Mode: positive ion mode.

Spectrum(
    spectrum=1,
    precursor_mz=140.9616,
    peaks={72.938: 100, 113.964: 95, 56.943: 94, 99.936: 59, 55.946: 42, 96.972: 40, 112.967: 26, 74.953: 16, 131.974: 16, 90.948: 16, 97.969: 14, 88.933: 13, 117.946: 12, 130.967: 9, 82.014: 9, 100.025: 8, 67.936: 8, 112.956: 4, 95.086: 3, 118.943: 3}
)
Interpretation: Reads as inorganic or metal-containing ion. tR 1067 s. CE 30.

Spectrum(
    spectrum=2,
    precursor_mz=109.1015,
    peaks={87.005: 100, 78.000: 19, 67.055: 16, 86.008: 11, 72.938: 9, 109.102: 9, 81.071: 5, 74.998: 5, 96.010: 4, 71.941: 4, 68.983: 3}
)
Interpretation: Ion formula probably C8H13+. The call may need more than this one scan. Some main peaks are unassigned, so the spectrum may be mixed. tR 1067 s. CE 30.

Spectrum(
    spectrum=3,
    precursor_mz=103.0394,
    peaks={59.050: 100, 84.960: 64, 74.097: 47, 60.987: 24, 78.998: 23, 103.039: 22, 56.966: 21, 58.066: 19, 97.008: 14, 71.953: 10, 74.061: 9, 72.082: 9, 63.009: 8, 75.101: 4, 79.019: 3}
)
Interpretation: Ion formula probably C4H7O3+. The call may need more than this one scan. tR 1068 s. CE 30.

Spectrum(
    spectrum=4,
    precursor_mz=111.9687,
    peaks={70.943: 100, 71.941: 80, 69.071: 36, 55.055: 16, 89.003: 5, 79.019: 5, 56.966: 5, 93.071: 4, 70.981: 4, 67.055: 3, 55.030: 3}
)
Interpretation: No confident formula. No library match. tR 1068 s. CE 30.

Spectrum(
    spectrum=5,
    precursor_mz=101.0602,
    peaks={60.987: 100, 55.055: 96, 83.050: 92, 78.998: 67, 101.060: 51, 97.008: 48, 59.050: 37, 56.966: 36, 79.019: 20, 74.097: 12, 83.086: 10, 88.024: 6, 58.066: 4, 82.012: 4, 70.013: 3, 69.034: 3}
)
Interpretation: Ion C5H9O2+, likely [M+H]+ of C5H8O2; structure open. tR 1068 s. CE 30.

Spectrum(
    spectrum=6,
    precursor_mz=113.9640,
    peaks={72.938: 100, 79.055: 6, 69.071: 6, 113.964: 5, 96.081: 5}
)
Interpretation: No confident formula. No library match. tR 1069 s. CE 30.

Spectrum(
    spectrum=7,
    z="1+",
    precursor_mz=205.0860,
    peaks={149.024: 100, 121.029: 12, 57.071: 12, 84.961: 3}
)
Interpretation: Likely Monobutyl phthalate, CCCCOC(=O)c1ccccc1C(=O)O or a close isomer (C12H14O4, [M+H-H2O]+). Likely class: Benzene and substituted derivatives. tR 1069 s. CE 30.
Possible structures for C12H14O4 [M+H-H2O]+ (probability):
Monobutyl phthalate, CCCCOC(=O)c1ccccc1C(=O)O 41%
none of these 59%
Peak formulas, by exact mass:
149.024: C8H5O3+ loss of C4H8
121.029: C7H5O2+ loss of C5H8O
57.071: C4H9+ loss of C8H4O3

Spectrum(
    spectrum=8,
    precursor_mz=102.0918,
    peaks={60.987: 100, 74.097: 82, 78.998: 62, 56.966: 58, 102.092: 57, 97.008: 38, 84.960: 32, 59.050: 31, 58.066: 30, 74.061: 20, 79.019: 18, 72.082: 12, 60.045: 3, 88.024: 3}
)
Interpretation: Losses from the precursor: CO to 74.097. Fragments with one fitting formula: 74.097 C4H12N+, 74.061 C3H8NO+, 72.082 C4H10N+, 59.050 C3H7O+, 58.066 C3H8N+. No confident formula. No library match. The spectrum may be mixed. tR 1069 s. CE 30.

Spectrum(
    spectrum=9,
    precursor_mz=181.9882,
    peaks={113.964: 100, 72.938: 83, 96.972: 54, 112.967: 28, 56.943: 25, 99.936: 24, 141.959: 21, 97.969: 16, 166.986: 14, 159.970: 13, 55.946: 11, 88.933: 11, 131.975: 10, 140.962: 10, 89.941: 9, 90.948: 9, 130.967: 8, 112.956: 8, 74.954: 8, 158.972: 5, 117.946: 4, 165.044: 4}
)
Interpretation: Reads as inorganic or metal-containing ion. tR 1070 s. CE 30.

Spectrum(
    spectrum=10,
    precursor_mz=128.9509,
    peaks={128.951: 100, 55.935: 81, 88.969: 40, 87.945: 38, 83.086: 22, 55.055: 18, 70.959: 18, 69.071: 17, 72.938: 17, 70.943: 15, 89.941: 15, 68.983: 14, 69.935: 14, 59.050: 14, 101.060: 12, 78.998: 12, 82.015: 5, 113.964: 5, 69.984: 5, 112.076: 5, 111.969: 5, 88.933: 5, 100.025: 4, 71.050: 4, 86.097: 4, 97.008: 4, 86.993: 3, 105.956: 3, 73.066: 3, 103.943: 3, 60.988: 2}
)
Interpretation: Reads as iron adduct ion (FeC2H3NO2+). tR 1070 s. CE 30.

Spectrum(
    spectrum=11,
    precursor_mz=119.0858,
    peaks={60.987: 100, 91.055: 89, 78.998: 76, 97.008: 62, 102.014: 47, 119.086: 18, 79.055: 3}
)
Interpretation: Losses from the precursor: C2H4 to 91.055. Fragments with one fitting formula: 91.055 C7H7+. Possible markers: 91.055 (benzyl or tropylium). No confident formula. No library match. tR 1071 s. CE 30.

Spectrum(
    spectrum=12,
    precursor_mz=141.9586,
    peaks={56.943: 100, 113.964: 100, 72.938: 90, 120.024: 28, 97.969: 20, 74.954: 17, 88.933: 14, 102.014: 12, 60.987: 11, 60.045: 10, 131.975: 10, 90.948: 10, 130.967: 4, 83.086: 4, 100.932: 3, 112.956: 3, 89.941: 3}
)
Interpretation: Reads as inorganic or metal-containing ion. tR 1071 s. CE 30.

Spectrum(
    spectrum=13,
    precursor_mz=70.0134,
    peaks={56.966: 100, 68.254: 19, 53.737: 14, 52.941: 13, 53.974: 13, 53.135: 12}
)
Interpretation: Reads as inorganic or metal-containing ion. tR 1072 s. CE 30.

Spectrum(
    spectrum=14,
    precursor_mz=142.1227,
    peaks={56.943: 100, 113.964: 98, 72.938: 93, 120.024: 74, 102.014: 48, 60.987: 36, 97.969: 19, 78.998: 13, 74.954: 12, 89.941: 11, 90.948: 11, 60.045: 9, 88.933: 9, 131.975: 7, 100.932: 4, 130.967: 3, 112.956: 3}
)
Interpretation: Ion formula probably C8H16NO+. The call may need more than this one scan. Some main peaks are unassigned, so the spectrum may be mixed. The spectrum may be mixed. tR 1073 s. CE 30.

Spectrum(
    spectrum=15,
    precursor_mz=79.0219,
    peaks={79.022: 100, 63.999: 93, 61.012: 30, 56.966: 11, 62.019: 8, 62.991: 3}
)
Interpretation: Ion formula probably C2H7OS+. tR 1074 s. CE 30.
Possible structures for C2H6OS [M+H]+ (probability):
Dimethyl sulfoxide, C[S+](C)[O-] 41%
2-Mercaptoethanol, OCCS 4%
none of these 55%
Peak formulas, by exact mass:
79.022: C2H7OS+ (precursor)
61.012: C2H5S+ loss of H2O

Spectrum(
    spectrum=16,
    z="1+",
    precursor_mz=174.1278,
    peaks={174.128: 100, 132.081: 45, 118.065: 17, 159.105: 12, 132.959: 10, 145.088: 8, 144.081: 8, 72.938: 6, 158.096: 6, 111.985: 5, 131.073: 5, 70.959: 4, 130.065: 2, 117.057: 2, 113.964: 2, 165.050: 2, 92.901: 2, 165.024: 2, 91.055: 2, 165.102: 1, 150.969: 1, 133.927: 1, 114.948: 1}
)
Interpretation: [M+H]+ of C12H15N, probably 2,2,4-Trimethyl-1,2-dihydroquinoline, CC1=CC(C)(C)Nc2ccccc21. Likely class: Quinolines and derivatives. tR 1074 s. CE 30.
Possible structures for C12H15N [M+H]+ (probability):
2,2,4-Trimethyl-1,2-dihydroquinoline, CC1=CC(C)(C)Nc2ccccc21 85%
none of these 15%
Peak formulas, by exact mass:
174.128: C12H16N+ (precursor)
159.105: C11H13N+•
158.096: C11H12N+ loss of CH4
145.088: C10H11N+•
144.081: C10H10N+ loss of C2H6
132.081: C9H10N+ loss of C3H6
131.073: C9H9N+•
130.065: C9H8N+ loss of C3H8
118.065: C8H8N+ loss of C4H8

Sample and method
Sample origin: Homo sapiens
Acquired on: Thermo Q Exactive Orbitrap
Treatment: normoxia (control)
Time: 24 h
Method: positive mode, reversed phase
Material: cultured cells
Strain: T24 bladder cancer cell line
Run details: sample source: T24 cells
Project: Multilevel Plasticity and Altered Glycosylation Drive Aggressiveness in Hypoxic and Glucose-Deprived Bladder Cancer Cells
